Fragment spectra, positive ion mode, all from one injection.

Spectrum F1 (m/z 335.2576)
55.0551/20.9 [C4H7+]
57.0344/25.1 [C3H5O+]
67.0550/89.8 [C5H7+]
69.0706/20.4 [C5H9+]
72.0451/3.8
79.0549/47.5 [C6H7+]
81.0705/95.9 [C6H9+]
83.0861/9.4 [C6H11+]
91.0547/23.8 [C7H7+]
93.0704/59.3 [C7H9+]
95.0498/4.0 [C6H7O+]
95.0860/76.0 [C7H11+]
97.0652/4.5 [C6H9O+]
97.1015/4.1 [C7H13+]
105.0703/18.3 [C8H9+]
107.0859/34.7 [C8H11+]
109.1015/34.4 [C8H13+]
117.0702/5.4 [C9H9+]
119.0858/15.5 [C9H11+]
121.1013/24.8 [C9H13+]
123.1170/13.0 [C9H15+]
131.0856/11.5 [C10H11+]
133.1011/11.9 [C10H13+]
135.1168/18.7 [C10H15+]
137.1321/4.4 [C10H17+]
145.1013/7.9 [C11H13+]
147.1166/8.1 [C11H15+]
149.1326/11.3 [C11H17+]
159.1170/7.6 [C12H15+]
161.1324/9.5 [C12H17+]
163.1478/6.8 [C12H19+]
173.1325/6.9 [C13H17+]
187.1471/4.1
243.2105/8.5 [C18H27+]
261.2210/12.2 [C18H29O+]
335.2574/100.0 [precursor]
A weak lead: MG 18:3, C21H36O4, [M+H-H2O]+. (p = 0.60). CE 27.5.

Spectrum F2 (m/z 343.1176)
66.0469/0.7
81.0703/0.9
94.0418/1.3
95.0859/0.9
103.0545/0.8
109.0289/1.5
122.0367/1.1
132.0572/2.0
133.0649/7.4 [C9H9O+]
135.0441/9.5 [C8H7O2+]
137.0600/1.5
149.0236/0.8
150.0312/8.2 [C8H6O3+•]
151.0394/2.3 [C8H7O3+]
153.0181/1.0
161.0601/1.1
167.0338/1.1
168.0418/14.3 [C8H8O4+•]
181.0132/0.9
201.1483/1.5
239.0710/1.2
253.0859/4.0 [C16H13O3+]
254.0932/1.4
267.0646/1.2
281.0809/19.3 [C17H13O4+]
282.0885/40.7 [C17H14O4+•]
283.0916/2.6
285.0754/3.7 [C16H13O5+]
299.0910/1.3
309.0757/1.2
310.0834/44.1 [C18H14O5+•]
311.0870/3.0
313.0704/5.6 [C17H13O6+]
327.0857/1.4
328.0940/8.8 [C18H16O6+•]
343.1176/100.0 [precursor]
[M+H]+ of C19H18O6; a weak lead is Tetramethylkaempferol, COc1ccc(-c2oc3cc(OC)cc(OC)c3c(=O)c2OC)cc1 or something close to it. Class: Flavonoids. (p = 0.67). CE 27.5.

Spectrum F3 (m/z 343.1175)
107.0488/0.7
108.0565/1.5
135.0440/8.4 [C8H7O2+]
137.0592/0.6
151.0383/1.5
163.0381/1.4
179.0326/0.7
227.0694/1.2
228.0778/0.8
239.0695/1.3
241.0855/0.6
255.0639/1.8
256.0719/1.3
257.0804/2.2 [C15H13O4+]
267.0656/3.3 [C16H11O4+]
281.0800/0.6
283.0602/1.7
284.0670/2.0
285.0755/5.1 [C16H13O5+]
288.0634/0.6
295.0583/0.7
297.0757/5.3 [C17H13O5+]
298.0844/3.6
299.0912/21.8 [C17H15O5+]
300.0956/2.1
309.0764/1.6
310.0833/13.9 [C18H14O5+•]
312.0630/1.2
313.0698/7.7
327.0861/34.5 [C18H15O6+]
328.0937/50.2 [C18H16O6+•]
329.0981/2.6
330.0732/3.7
343.1174/100.0 [precursor]
Likely COc1cc(OC)c2c(=O)cc(-c3ccc(OC)c(OC)c3)oc2c1 or a close isomer (C19H18O6, [M+H]+). Class: Flavonoids. (p = 0.79). CE 27.5.
Ranked candidates for C19H18O6 [M+H]+: COc1cc(OC)c2c(=O)cc(-c3ccc(OC)c(OC)c3)oc2c1 (0.43) | not listed (0.57)

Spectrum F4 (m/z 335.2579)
53.0393/4.5 [C4H5+]
55.0551/24.4 [C4H7+]
57.0344/29.4 [C3H5O+]
57.0707/3.9
67.0550/100.0 [C5H7+]
69.0707/22.6 [C5H9+]
79.0549/49.9 [C6H7+]
81.0705/88.0 [C6H9+]
83.0863/9.0 [C6H11+]
91.0548/24.0 [C7H7+]
93.0704/57.1 [C7H9+]
95.0496/4.0 [C6H7O+]
95.0860/65.1 [C7H11+]
97.0652/3.6
97.1017/3.6
105.0703/16.7 [C8H9+]
107.0858/25.3 [C8H11+]
109.1016/28.5 [C8H13+]
117.0702/5.6 [C9H9+]
119.0858/12.7 [C9H11+]
121.1015/22.5 [C9H13+]
123.1170/11.1 [C9H15+]
131.0860/8.8 [C10H11+]
133.1012/9.3 [C10H13+]
135.1167/14.9 [C10H15+]
137.1325/4.4 [C10H17+]
145.1013/7.0 [C11H13+]
147.1169/6.2 [C11H15+]
149.1326/7.2 [C11H17+]
159.1169/4.2 [C12H15+]
161.1324/6.6 [C12H17+]
163.1481/3.7
173.1329/4.6 [C13H17+]
175.1484/3.0
261.2218/7.1 [C18H29O+]
335.2579/86.5 [precursor]
A weak lead: MG 18:3, C21H36O4, [M+H-H2O]+. (p = 0.60). CE 27.5.

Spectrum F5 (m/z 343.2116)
55.0551/8.5 [C4H7+]
67.0551/14.1 [C5H7+]
69.0706/4.7 [C5H9+]
71.0499/7.4 [C4H7O+]
79.0549/6.6 [C6H7+]
81.0706/5.8 [C6H9+]
83.0862/4.6 [C6H11+]
91.0548/16.6 [C7H7+]
93.0705/10.1 [C7H9+]
95.0861/9.8 [C7H11+]
97.1018/8.2 [C7H13+]
103.0548/6.3 [C8H7+]
107.0859/6.3 [C8H11+]
109.1015/6.9 [C8H13+]
111.0810/4.9 [C7H11O+]
119.0858/19.0 [C9H11+]
125.0963/8.7 [C8H13O+]
131.0495/4.1 [C9H7O+]
135.0807/4.0 [C9H11O+]
137.0598/12.8 [C8H9O2+]
137.0961/31.8 [C9H13O+]
145.0651/3.9
151.0391/100.0 [C8H7O3+]
151.0750/7.1 [C9H11O2+]
155.1067/13.7 [C9H15O2+]
159.0804/4.0 [C11H11O+]
161.0599/7.0 [C10H9O2+]
163.0754/5.4 [C10H11O2+]
170.1177/12.7
189.1124/7.3 [C9H17O4+]
219.1012/6.0
283.1329/5.1
297.1125/5.2
325.0739/4.1
325.1423/4.9
326.2329/4.6
Best ion formula, uncertain: C18H31O6+. (p = 0.88). CE 27.5.

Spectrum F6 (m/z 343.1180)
62.0609/3.9
67.0552/1.6 [C5H7+]
69.0706/1.1
91.0550/1.6 [C7H7+]
93.0705/1.1
95.0861/1.5 [C7H11+]
109.1016/1.0
119.0495/1.5 [C8H7O+]
121.0652/3.3 [C8H9O+]
133.0650/3.6 [C9H9O+]
134.0727/8.1 [C9H10O+•]
135.0442/5.2 [C8H7O2+]
150.0313/2.1
151.0392/7.7 [C8H7O3+]
153.0182/2.2 [C7H5O4+]
161.0599/1.5 [C10H9O2+]
168.0418/5.3 [C8H8O4+•]
239.0707/1.3 [C15H11O3+]
253.0847/2.3
254.0925/1.2
256.0733/1.4
281.0808/8.5 [C17H13O4+]
282.0886/12.0 [C17H14O4+•]
284.0686/2.0
285.0754/3.4 [C16H13O5+]
299.0913/14.9 [C17H15O5+]
300.0968/1.1
309.0757/3.4 [C18H13O5+]
310.0834/27.6 [C18H14O5+•]
311.0889/3.7
313.0702/4.9 [C17H13O6+]
314.0782/2.5
325.0708/1.6
327.0864/16.1 [C18H15O6+]
328.0937/12.0 [C18H16O6+•]
343.1176/100.0 [precursor]
[M+H]+ of C19H18O6; a weak lead is Tetramethylkaempferol, COc1ccc(-c2oc3cc(OC)cc(OC)c3c(=O)c2OC)cc1 or something close to it. Class: Flavonoids. (p = 0.65). CE 27.5.

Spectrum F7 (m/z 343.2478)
55.0551/53.8 [C4H7+]
57.0344/31.3 [C3H5O+]
57.0708/39.1 [C4H9+]
67.0550/62.8 [C5H7+]
69.0707/83.0 [C5H9+]
71.0863/18.6 [C5H11+]
79.0549/31.4 [C6H7+]
81.0705/76.5 [C6H9+]
83.0499/10.6 [C5H7O+]
83.0862/61.6 [C6H11+]
91.0547/16.5 [C7H7+]
93.0704/44.3 [C7H9+]
95.0860/68.6 [C7H11+]
97.0652/25.2 [C6H9O+]
97.1016/31.5 [C7H13+]
107.0495/26.8 [C7H7O+]
107.0858/36.8 [C8H11+]
109.1015/39.6 [C8H13+]
111.0807/18.8 [C7H11O+]
121.1014/36.0 [C9H13+]
123.1169/19.3 [C9H15+]
125.0963/13.3 [C8H13O+]
133.1013/11.9 [C10H13+]
135.1169/34.1 [C10H15+]
139.1117/13.3 [C9H15O+]
149.1327/21.7 [C11H17+]
151.0390/11.9 [C8H7O3+]
151.0750/11.4 [C9H11O2+]
153.1271/11.6 [C10H17O+]
163.0756/27.3 [C10H11O2+]
205.1952/30.7 [C15H25+]
223.2054/25.1 [C15H27O+]
251.2003/13.0 [C16H27O2+]
287.2215/76.9 [C16H31O4+]
325.2382/12.3 [C19H33O4+]
343.2480/100.0 [precursor]
Ion C19H35O5+, likely [M+H]+ of C19H34O5; structure open. (p = 0.80). CE 27.5.

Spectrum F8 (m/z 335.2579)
53.0394/3.3
55.0551/25.1 [C4H7+]
57.0344/24.4 [C3H5O+]
57.0707/3.7
65.0392/3.4
67.0550/100.0 [C5H7+]
69.0706/24.7 [C5H9+]
71.0498/3.4
79.0549/53.5 [C6H7+]
81.0705/89.3 [C6H9+]
83.0862/11.2 [C6H11+]
91.0547/24.8 [C7H7+]
93.0704/56.2 [C7H9+]
95.0496/4.7 [C6H7O+]
95.0860/71.2 [C7H11+]
97.0653/4.0 [C6H9O+]
97.1015/3.7
105.0703/15.4 [C8H9+]
107.0859/29.2 [C8H11+]
109.1015/29.3 [C8H13+]
117.0702/4.6 [C9H9+]
119.0858/11.9 [C9H11+]
121.1013/21.7 [C9H13+]
123.1170/8.6 [C9H15+]
131.0857/8.5 [C10H11+]
133.1012/10.1 [C10H13+]
135.1168/14.4 [C10H15+]
145.1013/6.1 [C11H13+]
147.1167/7.1 [C11H15+]
149.1324/8.1 [C11H17+]
159.1170/5.2 [C12H15+]
161.1322/4.5 [C12H17+]
163.1483/4.0 [C12H19+]
173.1326/3.6
261.2212/6.3 [C18H29O+]
335.2578/73.4 [precursor]
A weak lead: MG 18:3, C21H36O4, [M+H-H2O]+. (p = 0.60). CE 27.5.

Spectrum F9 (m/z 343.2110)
55.0187/7.9 [C3H3O+]
55.0551/31.1 [C4H7+]
67.0551/48.1 [C5H7+]
69.0342/8.5 [C4H5O+]
69.0705/6.2 [C5H9+]
71.0498/8.6 [C4H7O+]
79.0549/28.7 [C6H7+]
81.0705/18.5 [C6H9+]
83.0497/4.9 [C5H7O+]
83.0862/14.1 [C6H11+]
91.0547/23.5 [C7H7+]
93.0704/24.9 [C7H9+]
95.0860/47.9 [C7H11+]
97.1017/33.2 [C7H13+]
105.0702/4.6 [C8H9+]
107.0859/21.1 [C8H11+]
109.1015/31.0 [C8H13+]
111.0808/13.1 [C7H11O+]
117.0699/4.9 [C9H9+]
119.0857/43.4 [C9H11+]
125.0963/36.3 [C8H13O+]
135.0805/8.9 [C9H11O+]
137.0598/7.3 [C8H9O2+]
137.0961/100.0 [C9H13O+]
138.0994/4.0
151.0390/5.3 [C8H7O3+]
153.0910/54.3 [C9H13O2+]
155.1066/54.1 [C9H15O2+]
161.0593/3.7
171.1016/5.7 [C9H15O3+]
173.1168/7.9 [C9H17O3+]
189.1122/31.3 [C9H17O4+]
240.2325/7.1
300.0979/3.0
307.1897/6.3 [C18H27O4+]
343.2115/47.3 [precursor]
Best ion formula, uncertain: C18H31O6+. (p = 0.84). CE 27.5.

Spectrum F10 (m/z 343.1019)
53.0394/3.3
65.0394/5.5 [C5H5+]
67.0550/3.5
69.0342/8.3 [C4H5O+]
79.0548/1.3
81.0341/22.1 [C5H5O+]
82.0418/2.1
85.0290/9.9 [C4H5O2+]
93.0340/1.6
93.0705/1.4
95.0496/3.8
97.0288/3.4
97.0651/1.9
99.0444/2.6
100.1125/4.2
107.0859/2.4
108.0206/1.3
109.0287/7.0 [C6H5O2+]
110.0367/3.1
111.0446/1.5
123.0444/1.9
125.0597/2.7
127.0392/2.3
135.0804/3.4
137.0592/2.1
138.0312/1.7
140.0467/14.6 [C7H8O3+•]
142.0261/2.3
153.0546/1.9
155.0702/5.2 [C8H11O3+]
163.0752/2.6
171.0652/3.9
181.0494/100.0 [C9H9O4+]
182.0530/3.7
199.0600/3.9
325.0916/13.4 [C15H17O8+]
[M+H-H2O]+ of C15H20O10; a weak lead is COc1cc(C(=O)OCC2OC(O)C(O)C(O)C2O)cc(OC)c1O or something close to it. Class: Tannins. (p = 0.57). CE 27.5.
Ranked candidates for C15H20O10 [M+H-H2O]+: COc1cc(C(=O)OCC2OC(O)C(O)C(O)C2O)cc(OC)c1O (0.57) | Benzoic acid + 1O, 2MeO, O-Hex, COc1cc(C(=O)OC2OC(CO)C(O)C(O)C2O)cc(OC)c1O (0.05) | not listed (0.38)

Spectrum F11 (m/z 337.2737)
55.0551/38.2 [C4H7+]
57.0344/23.5 [C3H5O+]
57.0708/8.1 [C4H9+]
65.0393/3.6
67.0550/97.3 [C5H7+]
69.0706/43.6 [C5H9+]
71.0498/3.0
71.0863/3.2
79.0549/24.2 [C6H7+]
81.0705/96.2 [C6H9+]
82.0738/3.1
83.0498/4.5 [C5H7O+]
83.0862/27.2 [C6H11+]
91.0548/15.5 [C7H7+]
93.0704/23.3 [C7H9+]
95.0860/81.3 [C7H11+]
97.0653/6.1 [C6H9O+]
97.1016/14.5 [C7H13+]
105.0702/11.3 [C8H9+]
107.0859/17.1 [C8H11+]
109.1015/34.8 [C8H13+]
111.1173/3.6
119.0858/10.0 [C9H11+]
121.1014/14.4 [C9H13+]
123.1170/16.6 [C9H15+]
133.1013/9.3 [C10H13+]
135.1169/8.5 [C10H15+]
137.1327/5.5 [C10H17+]
147.1170/5.4 [C11H15+]
149.1326/8.0 [C11H17+]
161.1324/5.6 [C12H17+]
163.1484/5.5 [C12H19+]
175.1479/5.1 [C13H19+]
245.2266/7.1 [C18H29+]
263.2369/11.7 [C18H31O+]
337.2736/100.0 [precursor]
Likely the lipid MG 18:2 (C21H38O4, [M+H-H2O]+). (p = 0.70). CE 27.5.

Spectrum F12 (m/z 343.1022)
65.0393/3.8
67.0550/3.8
69.0343/9.5 [C4H5O+]
69.0408/5.2
79.0549/4.0 [C6H7+]
81.0341/21.3 [C5H5O+]
85.0291/7.3 [C4H5O2+]
91.0546/6.8 [C7H7+]
93.0339/3.1
95.0497/4.2 [C6H7O+]
97.0289/3.3
105.0702/2.9
107.0495/3.9
107.0858/7.1 [C8H11+]
109.0288/8.5 [C6H5O2+]
115.0543/3.0
117.0699/3.2
123.0442/2.7
125.0598/5.2 [C7H9O2+]
129.0699/3.5
135.0805/25.0 [C9H11O+]
137.0597/7.6 [C8H9O2+]
138.0314/4.4
140.0468/10.5 [C7H8O3+•]
151.0390/3.6
161.0597/3.2
163.0754/12.1 [C10H11O2+]
167.0705/4.4 [C9H11O3+]
171.0652/9.5 [C8H11O4+]
181.0494/100.0 [C9H9O4+]
182.0533/3.9
189.0908/7.7 [C12H13O2+]
199.0602/4.1 [C9H11O5+]
205.0850/3.1
325.0915/8.8 [C15H17O8+]
325.1285/3.9
[M+H-H2O]+ of C15H20O10; a weak lead is COc1cc(C(=O)OCC2OC(O)C(O)C(O)C2O)cc(OC)c1O or something close to it. (p = 0.53). CE 27.5.
Ranked candidates for C15H20O10 [M+H-H2O]+: COc1cc(C(=O)OCC2OC(O)C(O)C(O)C2O)cc(OC)c1O (0.53) | Benzoic acid + 1O, 2MeO, O-Hex, COc1cc(C(=O)OC2OC(CO)C(O)C(O)C2O)cc(OC)c1O (0.05) | not listed (0.42)

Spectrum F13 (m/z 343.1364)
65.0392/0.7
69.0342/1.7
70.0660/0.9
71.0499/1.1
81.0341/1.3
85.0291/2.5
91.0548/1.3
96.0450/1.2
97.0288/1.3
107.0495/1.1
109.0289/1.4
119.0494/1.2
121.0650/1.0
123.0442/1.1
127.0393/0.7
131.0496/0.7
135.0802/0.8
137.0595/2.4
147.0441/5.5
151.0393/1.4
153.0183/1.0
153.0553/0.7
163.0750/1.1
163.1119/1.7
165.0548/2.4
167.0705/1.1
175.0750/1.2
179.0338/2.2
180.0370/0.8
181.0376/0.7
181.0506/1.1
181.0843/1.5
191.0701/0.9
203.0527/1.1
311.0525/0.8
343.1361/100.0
Mass differences fit C6H10O5 to 181.0843. Low-mass fragments fit 163.1119 C11H15O+, 153.0553 C8H9O3+, 135.0802 C9H11O+, 127.0393 C6H7O3+, 123.0442 C7H7O2+, 121.0650 C8H9O+, 109.0289 C6H5O2+, 107.0495 C7H7O+, 97.0288 C5H5O2+, 96.0450 C5H6NO+, 91.0548 C7H7+, 85.0291 C4H5O2+, 81.0341 C5H5O+, 65.0392 C5H5+. CE 27.5.

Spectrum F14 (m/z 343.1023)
53.0395/3.3
65.0394/5.7 [C5H5+]
67.0550/2.5
69.0343/8.0 [C4H5O+]
81.0342/19.3 [C5H5O+]
82.0418/1.8
85.0291/10.0 [C4H5O2+]
91.0545/1.8
93.0340/1.6
95.0496/3.8
97.0287/2.3
97.0653/1.7
99.0446/1.9
109.0288/7.4 [C6H5O2+]
110.0368/3.0
123.0441/2.4
125.0597/2.5
127.0390/2.3
131.0493/1.8
135.0805/2.5
137.0599/5.5 [C8H9O2+]
140.0468/13.0 [C7H8O3+•]
142.0262/2.3
149.0600/1.8
151.0756/1.8
153.0547/6.3 [C8H9O3+]
155.0701/4.8 [C8H11O3+]
161.0597/3.8
163.0752/3.6
171.0653/3.0
175.0754/2.4
181.0495/100.0 [C9H9O4+]
182.0529/3.7
199.0601/4.4 [C9H11O5+]
311.1272/2.9
325.0918/13.2 [C15H17O8+]
[M+H-H2O]+ of C15H20O10; a weak lead is COc1cc(C(=O)OCC2OC(O)C(O)C(O)C2O)cc(OC)c1O or something close to it. Class: Tannins. (p = 0.56). CE 27.5.
Ranked candidates for C15H20O10 [M+H-H2O]+: COc1cc(C(=O)OCC2OC(O)C(O)C(O)C2O)cc(OC)c1O (0.56) | Benzoic acid + 1O, 2MeO, O-Hex, COc1cc(C(=O)OC2OC(CO)C(O)C(O)C2O)cc(OC)c1O (0.05) | not listed (0.39)

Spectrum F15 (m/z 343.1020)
53.0395/4.0 [C4H5+]
55.0186/1.4
57.0342/2.0
65.0393/7.1 [C5H5+]
67.0550/3.4
69.0342/8.3 [C4H5O+]
71.0498/1.3
79.0548/1.5
81.0341/24.2 [C5H5O+]
82.0418/3.3
85.0290/11.0 [C4H5O2+]
93.0339/1.8
95.0496/3.2
97.0288/3.4
97.0652/1.7
99.0445/2.5
107.0857/2.5
109.0288/8.1 [C6H5O2+]
110.0366/2.5
111.0441/1.4
123.0441/2.5
125.0231/1.5
125.0596/2.1
127.0391/3.1
135.0805/5.3 [C9H11O+]
138.0309/1.9
140.0467/15.8 [C7H8O3+•]
142.0261/1.7
153.0546/3.6
155.0701/6.2 [C8H11O3+]
163.0754/2.8
171.0647/2.8
181.0494/100.0 [C9H9O4+]
182.0528/4.3
199.0600/5.8 [C9H11O5+]
325.0913/19.3 [C15H17O8+]
[M+H-H2O]+ of C15H20O10; a weak lead is COc1cc(C(=O)OCC2OC(O)C(O)C(O)C2O)cc(OC)c1O or something close to it. (p = 0.57). CE 27.5.
Ranked candidates for C15H20O10 [M+H-H2O]+: COc1cc(C(=O)OCC2OC(O)C(O)C(O)C2O)cc(OC)c1O (0.57) | Benzoic acid + 1O, 2MeO, O-Hex, COc1cc(C(=O)OC2OC(CO)C(O)C(O)C2O)cc(OC)c1O (0.05) | not listed (0.38)

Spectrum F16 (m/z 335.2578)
53.0395/4.7 [C4H5+]
55.0186/2.7
55.0551/27.9 [C4H7+]
57.0344/25.6 [C3H5O+]
65.0394/3.6
67.0550/100.0 [C5H7+]
69.0706/23.9 [C5H9+]
79.0549/49.5 [C6H7+]
81.0705/74.7 [C6H9+]
82.0738/2.8
83.0498/3.0
83.0862/8.7 [C6H11+]
91.0547/23.4 [C7H7+]
93.0704/50.0 [C7H9+]
95.0497/4.5 [C6H7O+]
95.0860/61.3 [C7H11+]
97.0654/3.5
97.1017/3.7
105.0702/13.1 [C8H9+]
107.0858/22.5 [C8H11+]
109.1015/25.1 [C8H13+]
111.0809/5.9 [C7H11O+]
117.0702/4.8 [C9H9+]
119.0857/11.5 [C9H11+]
121.1014/18.2 [C9H13+]
123.1171/6.0 [C9H15+]
131.0856/7.2 [C10H11+]
133.1012/6.6 [C10H13+]
135.1168/10.6 [C10H15+]
137.1327/2.9
145.1010/5.4 [C11H13+]
147.1166/4.6 [C11H15+]
149.1324/5.0 [C11H17+]
161.1324/2.9
261.2213/2.9
335.2579/65.0 [precursor]
A weak lead: MG 18:3, C21H36O4, [M+H-H2O]+. (p = 0.60). CE 27.5.

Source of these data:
Species named by the depositors: Callistemon rigidus
Instrument: Q Exactive
Study: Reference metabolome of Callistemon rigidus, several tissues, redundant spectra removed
